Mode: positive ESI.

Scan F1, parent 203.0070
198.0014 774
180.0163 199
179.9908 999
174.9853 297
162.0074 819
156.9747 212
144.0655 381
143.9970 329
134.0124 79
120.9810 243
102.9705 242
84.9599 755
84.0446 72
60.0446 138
Unassigned. tR 0.6 min.

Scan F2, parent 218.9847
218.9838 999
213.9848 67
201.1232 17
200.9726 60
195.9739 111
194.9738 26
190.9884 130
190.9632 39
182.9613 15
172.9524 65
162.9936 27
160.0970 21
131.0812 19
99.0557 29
Losses from the precursor: CO to 190.9884. Tentative composition C7H4N2NaO3S+. The call may need more than this one scan. tR 0.6 min.

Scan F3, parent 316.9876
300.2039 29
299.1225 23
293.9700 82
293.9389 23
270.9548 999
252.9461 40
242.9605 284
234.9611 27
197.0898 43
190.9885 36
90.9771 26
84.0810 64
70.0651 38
Likely inorganic or metal-containing ion. tR 0.6 min.

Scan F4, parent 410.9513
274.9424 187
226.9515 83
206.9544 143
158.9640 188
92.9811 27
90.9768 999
Likely inorganic or metal-containing ion. tR 0.6 min.

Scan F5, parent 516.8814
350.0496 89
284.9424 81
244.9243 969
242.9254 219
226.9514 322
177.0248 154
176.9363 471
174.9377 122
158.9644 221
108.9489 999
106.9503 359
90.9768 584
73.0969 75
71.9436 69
Likely inorganic or metal-containing ion. tR 0.7 min.

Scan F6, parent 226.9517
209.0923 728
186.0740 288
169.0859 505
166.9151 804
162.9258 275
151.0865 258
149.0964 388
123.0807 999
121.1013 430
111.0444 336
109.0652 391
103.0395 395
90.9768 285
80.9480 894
No confident match or formula. tR 0.7 min.

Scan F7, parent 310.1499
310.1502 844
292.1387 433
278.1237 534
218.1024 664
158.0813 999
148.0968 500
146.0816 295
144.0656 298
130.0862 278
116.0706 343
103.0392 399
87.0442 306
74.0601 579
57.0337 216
Losses from the precursor: H2O to 292.1387, CH4O to 278.1237, C6H10O5 to 148.0968, C6H12O6 to 130.0862. Tentative composition C12H24NO8+. A better scan would help confirm this. tR 1.1 min.

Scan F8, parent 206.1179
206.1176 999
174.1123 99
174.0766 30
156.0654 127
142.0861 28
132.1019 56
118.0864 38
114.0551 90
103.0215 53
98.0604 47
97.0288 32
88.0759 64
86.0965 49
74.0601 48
Tentative composition C12H16NO2+. tR 1.5 min.

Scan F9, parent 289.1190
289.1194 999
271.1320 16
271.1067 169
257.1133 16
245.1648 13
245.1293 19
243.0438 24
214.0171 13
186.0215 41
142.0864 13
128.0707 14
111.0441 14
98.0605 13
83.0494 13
Losses from the precursor: CO2 to 245.1293. Tentative composition C15H17N2O4+. tR 1.8 min.

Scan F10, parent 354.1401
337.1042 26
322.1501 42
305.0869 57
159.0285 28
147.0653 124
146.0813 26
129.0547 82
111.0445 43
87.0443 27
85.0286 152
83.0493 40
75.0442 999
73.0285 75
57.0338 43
Ion C13H24NO10+, likely [M+NH4]+ of C13H20O10; structure open. tR 1.8 min.

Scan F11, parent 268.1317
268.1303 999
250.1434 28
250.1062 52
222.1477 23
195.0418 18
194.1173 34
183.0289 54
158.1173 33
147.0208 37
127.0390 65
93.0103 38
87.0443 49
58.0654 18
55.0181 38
Small ions: 158.1173 C8H16NO2+, 87.0443 C4H7O2+, 55.0181 C3H3O+. tR 1.9 min.

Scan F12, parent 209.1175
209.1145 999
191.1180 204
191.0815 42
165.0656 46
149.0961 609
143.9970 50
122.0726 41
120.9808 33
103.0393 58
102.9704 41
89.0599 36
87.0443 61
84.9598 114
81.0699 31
Losses from the precursor: C2H4O2 to 149.0961. Small ions: 149.0961 C10H13O+, 103.0393 C4H7O3+, 87.0443 C4H7O2+. tR 2.1 min.

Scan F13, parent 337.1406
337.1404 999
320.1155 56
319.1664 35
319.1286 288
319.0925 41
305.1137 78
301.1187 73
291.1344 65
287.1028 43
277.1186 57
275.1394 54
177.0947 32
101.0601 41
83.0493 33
Losses from the precursor: H2O to 319.1286, CH4O to 305.1137, 2 H2O to 301.1187, CH2O2 to 291.1344. Ion C16H21N2O6+, likely [M+H]+ of C16H20N2O6; structure open. tR 2.2 min.

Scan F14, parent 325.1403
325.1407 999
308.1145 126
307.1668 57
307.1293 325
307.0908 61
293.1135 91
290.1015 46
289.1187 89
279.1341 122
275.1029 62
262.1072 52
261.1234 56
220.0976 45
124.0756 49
Losses from the precursor: NH3 to 308.1145, H2O to 307.1293, CH4O to 293.1135, CH2O2 to 279.1341. Ion C15H21N2O6+, likely [M+H]+ of C15H20N2O6; structure open. tR 2.4 min.

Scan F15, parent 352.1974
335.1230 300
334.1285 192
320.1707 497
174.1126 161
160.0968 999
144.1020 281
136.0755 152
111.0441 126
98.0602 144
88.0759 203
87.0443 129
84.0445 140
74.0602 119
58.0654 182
Losses from the precursor: CH4O to 320.1707. Ion C15H30NO8+, likely [M+H]+ of C15H29NO8; structure open. tR 2.4 min.

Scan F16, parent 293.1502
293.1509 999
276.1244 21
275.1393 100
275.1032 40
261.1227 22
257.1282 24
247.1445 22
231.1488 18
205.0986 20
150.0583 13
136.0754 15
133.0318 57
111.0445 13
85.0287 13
Losses from the precursor: H2O to 275.1393, CH4O to 261.1227, 2 H2O to 257.1282, CH2O2 to 247.1445. Ion C15H21N2O4+, likely [M+H]+ of C15H20N2O4; structure open. tR 2.4 min.

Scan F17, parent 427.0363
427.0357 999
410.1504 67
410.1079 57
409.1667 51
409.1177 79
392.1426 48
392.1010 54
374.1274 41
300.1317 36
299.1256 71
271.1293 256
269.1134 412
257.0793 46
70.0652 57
Small ions: 70.0652 C4H8N+. tR 2.5 min.

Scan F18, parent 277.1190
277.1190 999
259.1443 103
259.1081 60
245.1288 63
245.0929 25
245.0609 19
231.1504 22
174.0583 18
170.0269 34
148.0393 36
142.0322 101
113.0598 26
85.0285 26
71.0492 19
Losses from the precursor: H2O to 259.1081, CH4O to 245.0929. Tentative composition C14H17N2O4+. The call may need more than this one scan. tR 2.6 min.

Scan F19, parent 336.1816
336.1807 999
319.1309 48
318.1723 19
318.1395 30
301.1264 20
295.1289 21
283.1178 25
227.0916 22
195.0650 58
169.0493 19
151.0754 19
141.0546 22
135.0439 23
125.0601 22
Tentative composition C18H26NO5+. tR 2.7 min.

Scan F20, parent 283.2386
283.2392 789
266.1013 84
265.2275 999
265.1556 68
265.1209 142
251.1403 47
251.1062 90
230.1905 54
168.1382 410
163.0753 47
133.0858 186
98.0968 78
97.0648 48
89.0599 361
Losses from the precursor: H2O to 265.2275. Tentative composition C16H31N2O2+. The call may need more than this one scan. tR 2.9 min.
Ranked candidates for C16H30N2O2 [M+H]+: CCC(=O)NCC1(C)CC(NC(=O)CC)CC(C)(C)C1 (0.24); other (0.76)

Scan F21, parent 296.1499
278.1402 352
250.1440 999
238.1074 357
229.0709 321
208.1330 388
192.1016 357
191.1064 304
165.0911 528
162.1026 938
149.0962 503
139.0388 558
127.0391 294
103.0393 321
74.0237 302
Losses from the precursor: H2O to 278.1402, CH2O2 to 250.1440. Small ions: 162.1026 C9H12N3+, 149.0962 C10H13O+, 139.0388 C7H7O3+. tR 3.0 min.

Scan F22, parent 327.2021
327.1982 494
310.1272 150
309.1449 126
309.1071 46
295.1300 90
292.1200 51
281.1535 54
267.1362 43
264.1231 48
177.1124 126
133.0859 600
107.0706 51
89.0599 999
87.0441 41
[M+H]+ of C14H30O8; a weak lead is heptaethylene glycol, OCCOCCOCCOCCOCCOCCOCCO or something close to it. tR 3.1 min.
Ranked candidates for C14H30O8 [M+H]+: heptaethylene glycol, OCCOCCOCCOCCOCCOCCOCCO (0.13); other (0.87)

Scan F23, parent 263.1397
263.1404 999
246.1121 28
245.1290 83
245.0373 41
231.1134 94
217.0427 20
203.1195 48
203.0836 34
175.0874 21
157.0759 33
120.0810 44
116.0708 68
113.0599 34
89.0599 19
Losses from the precursor: NH3 to 246.1121, H2O to 245.1290, CH4O to 231.1134, C2H4O2 to 203.1195. Ion C14H19N2O3+, likely [M+H]+ of C14H18N2O3; structure open. tR 3.1 min.

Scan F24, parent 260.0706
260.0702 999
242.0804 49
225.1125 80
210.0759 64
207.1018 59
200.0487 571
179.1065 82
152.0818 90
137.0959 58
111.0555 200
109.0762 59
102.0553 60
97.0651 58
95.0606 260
Losses from the precursor: C2H4O2 to 200.0487. Ion C9H14N3O4S+, likely [M+H]+ of C9H13N3O4S; structure open. Class: Carboxylic acids and derivatives. tR 3.2 min.

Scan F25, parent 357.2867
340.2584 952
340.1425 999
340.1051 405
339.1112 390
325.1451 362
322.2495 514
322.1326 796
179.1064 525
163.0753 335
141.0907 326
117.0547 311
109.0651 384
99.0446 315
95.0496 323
Losses from the precursor: H2O + NH3 to 322.2495. Tentative composition C18H37N4O3+. This ion alone may not settle the call. tR 3.4 min.

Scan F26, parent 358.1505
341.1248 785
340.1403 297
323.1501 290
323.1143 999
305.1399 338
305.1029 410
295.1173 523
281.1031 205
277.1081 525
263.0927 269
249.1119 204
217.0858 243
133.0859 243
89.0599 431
Losses from the precursor: NH3 to 341.1248, H2O to 340.1403. The ion is C16H24NO8+. tR 3.4 min.

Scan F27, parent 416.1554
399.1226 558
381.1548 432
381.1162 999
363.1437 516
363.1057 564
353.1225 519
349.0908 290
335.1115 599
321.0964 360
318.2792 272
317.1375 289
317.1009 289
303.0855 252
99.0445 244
Ion C18H26NO10+, likely [M+NH4]+ of C18H22O10; structure open. tR 3.5 min.

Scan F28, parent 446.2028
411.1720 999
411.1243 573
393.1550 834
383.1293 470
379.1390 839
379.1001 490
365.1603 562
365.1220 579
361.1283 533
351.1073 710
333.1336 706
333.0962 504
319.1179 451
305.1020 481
Ion C20H32NO10+, likely [M+NH4]+ of C20H28O10; structure open. tR 4.6 min.

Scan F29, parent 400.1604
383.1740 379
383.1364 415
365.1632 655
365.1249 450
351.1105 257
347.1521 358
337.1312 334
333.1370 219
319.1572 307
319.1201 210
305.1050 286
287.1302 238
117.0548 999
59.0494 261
Tentative composition C18H26NO9+. A better scan would help confirm this. tR 4.6 min.

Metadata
Listed for the study as a whole: environmental samples, Synechococcus
MS platform: Q Exactive
Sample metadata: method: positive mode, Q Exactive, MS2 DDA; material: marine DOM extract only
Data set: DOM LCMS Interlab Ring Trial - Lab 2
